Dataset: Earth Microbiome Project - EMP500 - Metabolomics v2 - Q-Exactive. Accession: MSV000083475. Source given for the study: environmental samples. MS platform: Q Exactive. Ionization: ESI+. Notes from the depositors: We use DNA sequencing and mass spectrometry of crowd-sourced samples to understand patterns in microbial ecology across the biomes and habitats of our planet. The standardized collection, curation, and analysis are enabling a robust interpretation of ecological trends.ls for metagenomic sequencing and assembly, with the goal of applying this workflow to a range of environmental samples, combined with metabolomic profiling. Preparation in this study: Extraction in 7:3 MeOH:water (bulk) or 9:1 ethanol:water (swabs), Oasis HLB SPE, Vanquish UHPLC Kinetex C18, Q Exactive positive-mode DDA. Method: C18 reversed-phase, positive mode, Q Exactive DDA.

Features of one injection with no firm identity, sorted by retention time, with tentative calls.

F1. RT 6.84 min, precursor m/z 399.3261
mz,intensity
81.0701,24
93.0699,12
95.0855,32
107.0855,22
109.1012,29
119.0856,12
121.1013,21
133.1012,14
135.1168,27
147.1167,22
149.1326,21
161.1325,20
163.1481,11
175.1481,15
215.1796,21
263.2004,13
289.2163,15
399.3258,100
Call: Likely formula C27H46O4 ([M+H-2H2O]+, ion C27H43O2+).
Annotated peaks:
- 81.0701 C6H9+
- 93.0699 C7H9+
- 95.0855 C7H11+
- 107.0855 C8H11+
- 109.1012 C8H13+
- 119.0856 C9H11+
- 147.1167 C11H15+
- 149.1326 C11H17+
- 161.1325 C12H17+
- 163.1481 C12H19+
- 175.1481 C13H19+
- 215.1796 C16H23+
- 263.2004 C17H27O2+
- 289.2163 C19H29O2+
- 399.3258 C27H43O2+ (precursor)
Structure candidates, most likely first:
- 3beta,7beta-Dihydroxy-5beta-cholestan-26-oic acid, CC(CCCC(C)C1CCC2C3C(O)CC4CC(O)CCC4(C)C3CCC12C)C(=O)O as [M+H-2H2O]+ 0.21
- 3-hydroxy-5-cholestenoic acid, CC(CCCC(C)C1CCC2C3CC=C4CC(O)CCC4(C)C3CCC12C)C(=O)O as [M+H-H2O]+ 0.20
- something else 0.59

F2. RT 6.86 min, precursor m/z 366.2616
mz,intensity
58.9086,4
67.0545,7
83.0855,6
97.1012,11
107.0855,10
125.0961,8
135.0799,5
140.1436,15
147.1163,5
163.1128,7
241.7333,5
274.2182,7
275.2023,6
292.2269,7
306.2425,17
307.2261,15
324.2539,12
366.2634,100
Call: A weak lead: FA 17:0;O amide of glycine, C19H37NO4, [M+Na]+. Another ion of the same compound would help confirm this.
Annotated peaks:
- 67.0545 C5H7+
- 83.0855 C6H11+
- 97.1012 C7H13+
- 107.0855 C8H11+
- 125.0961 C8H13O+
- 135.0799 C9H11O+
- 140.1436 C9H18N+
- 147.1163 C11H15+
- 163.1128 C11H15O+
- 292.2269 C18H30NO2+ (CH7NaO2 lost)
- 306.2425 C19H32NO2+ (H5NaO2 lost)
- 307.2261 C19H31O3+ (H6NNaO lost)
- 324.2539 C19H34NO3+ (H3NaO lost)
- 366.2634 C19H37NNaO4+ (precursor)

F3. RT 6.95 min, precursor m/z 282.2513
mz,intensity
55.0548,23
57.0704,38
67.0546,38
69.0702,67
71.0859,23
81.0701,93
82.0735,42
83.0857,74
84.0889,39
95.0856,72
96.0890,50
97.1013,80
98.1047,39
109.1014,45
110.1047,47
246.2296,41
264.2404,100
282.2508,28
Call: Tentative composition C18H33O2+. The selected precursor is its M+1 isotope peak.

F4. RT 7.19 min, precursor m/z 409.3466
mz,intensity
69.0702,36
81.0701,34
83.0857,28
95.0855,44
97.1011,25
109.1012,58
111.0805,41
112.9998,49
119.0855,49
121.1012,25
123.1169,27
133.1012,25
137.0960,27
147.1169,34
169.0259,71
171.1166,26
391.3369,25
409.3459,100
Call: Composition C29H45O+; not identified further. A better scan would help confirm this.
Annotated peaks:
- 69.0702 C5H9+
- 81.0701 C6H9+
- 83.0857 C6H11+
- 95.0855 C7H11+
- 97.1011 C7H13+
- 109.1012 C8H13+
- 111.0805 C7H11O+
- 119.0855 C9H11+
- 123.1169 C9H15+
- 137.0960 C9H13O+
- 147.1169 C11H15+
- 171.1166 C13H15+
- 391.3369 C29H43+ (H2O lost)
- 409.3459 C29H45O+ (precursor)

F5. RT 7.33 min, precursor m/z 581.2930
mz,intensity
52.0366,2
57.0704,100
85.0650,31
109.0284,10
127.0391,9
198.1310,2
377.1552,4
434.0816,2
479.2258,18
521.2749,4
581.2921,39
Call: Ranked ion formulas (unconfirmed): C28H46NaO11+ 0.57. If right, neutral C28H46O11, [M+Na]+. Assuming C28H46NaO11+: peaks explained: 521.2749 C28H41O9+, 479.2258 C23H36NaO9+, 127.0391 C6H7O3+, 109.0284 C6H5O2+, 85.0650 C5H9O+, 57.0704 C4H9+.

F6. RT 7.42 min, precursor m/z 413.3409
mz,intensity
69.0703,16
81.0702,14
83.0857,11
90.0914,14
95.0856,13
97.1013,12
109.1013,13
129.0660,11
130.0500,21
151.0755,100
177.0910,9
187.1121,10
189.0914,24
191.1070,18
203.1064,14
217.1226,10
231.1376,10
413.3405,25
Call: Likely formula C28H44O2 ([M+H]+, ion C28H45O2+).
Annotated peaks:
- 69.0703 C5H9+
- 81.0702 C6H9+
- 83.0857 C6H11+
- 95.0856 C7H11+
- 97.1013 C7H13+
- 109.1013 C8H13+
- 151.0755 C9H11O2+
- 177.0910 C11H13O2+
- 187.1121 C13H15O+
- 189.0914 C12H13O2+
- 191.1070 C12H15O2+
- 203.1064 C13H15O2+
- 217.1226 C14H17O2+
- 231.1376 C15H19O2+
- 413.3405 C28H45O2+ (precursor)
Structure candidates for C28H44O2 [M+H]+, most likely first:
- CC(C)=CCCC(C)CCCC(C)=CCCC1(C)CCc2cc(O)c(C)c(C)c2O1 0.38
- CC(=CCCC1(C)CCc2c(C)c(O)cc(C)c2O1)CCC=C(C)CCCC(C)C 0.19
- something else 0.43

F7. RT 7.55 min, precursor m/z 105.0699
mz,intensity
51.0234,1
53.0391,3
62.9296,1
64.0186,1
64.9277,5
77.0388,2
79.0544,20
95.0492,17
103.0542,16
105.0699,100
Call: Composition C8H9+; not identified further.

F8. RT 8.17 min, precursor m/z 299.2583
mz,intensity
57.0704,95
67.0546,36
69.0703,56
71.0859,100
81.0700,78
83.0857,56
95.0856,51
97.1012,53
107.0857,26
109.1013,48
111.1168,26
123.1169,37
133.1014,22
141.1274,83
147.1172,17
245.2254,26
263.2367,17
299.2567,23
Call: Likely formula C18H34O3 ([M+H]+, ion C18H35O3+). Class: Fatty Acyls.
Annotated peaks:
- 57.0704 C4H9+
- 67.0546 C5H7+
- 69.0703 C5H9+
- 71.0859 C5H11+
- 81.0700 C6H9+
- 83.0857 C6H11+
- 95.0856 C7H11+
- 97.1012 C7H13+
- 107.0857 C8H11+
- 109.1013 C8H13+
- 111.1168 C8H15+
- 123.1169 C9H15+
- 141.1274 C9H17O+
- 147.1172 C11H15+
- 263.2367 C18H31O+ (2 H2O lost)
- 299.2567 C18H35O3+ (precursor)
Structure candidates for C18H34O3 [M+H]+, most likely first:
- 9-Oxooctadecanoic acid, CCCCCCCCCC(=O)CCCCCCCC(=O)O 0.30
- 10-Oxooctadecanoic acid, CCCCCCCCC(=O)CCCCCCCCC(=O)O 0.05
- FA 18:1+1O, CCCCCCCCC1OC1CCCCCCCC(=O)O 0.04
- something else 0.61

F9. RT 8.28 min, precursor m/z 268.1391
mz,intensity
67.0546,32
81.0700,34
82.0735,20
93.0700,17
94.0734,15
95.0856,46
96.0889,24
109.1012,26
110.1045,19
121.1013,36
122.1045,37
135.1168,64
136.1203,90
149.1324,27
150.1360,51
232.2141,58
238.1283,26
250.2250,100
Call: Losses from the precursor: CH2O to 238.1283. Low-mass fragments fit 67.0546 C5H7+.

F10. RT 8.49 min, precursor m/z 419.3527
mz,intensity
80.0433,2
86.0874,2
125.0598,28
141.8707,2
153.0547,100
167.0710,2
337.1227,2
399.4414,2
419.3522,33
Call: Likely formula C27H46O3 ([M+H]+, ion C27H47O3+).
Annotated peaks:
- 125.0598 C7H9O2+
- 153.0547 C8H9O3+
- 419.3522 C27H47O3+ (precursor)
Structure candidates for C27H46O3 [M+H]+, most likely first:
- CCCCCCCCCCCCCCCCCCCCC1=CC(=O)C=C(OC)C1=O (in silico) 0.08
- COc1c(O)cc(O)cc1CCC(C)CCCC(C)CCCC(C)CCC=C(C)C 0.04
- something else 0.88

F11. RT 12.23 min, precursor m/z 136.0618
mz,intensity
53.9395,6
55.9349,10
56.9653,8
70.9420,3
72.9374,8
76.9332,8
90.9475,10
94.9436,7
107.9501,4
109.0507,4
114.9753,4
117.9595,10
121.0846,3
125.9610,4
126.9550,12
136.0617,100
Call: Likely inorganic or metal-containing ion.
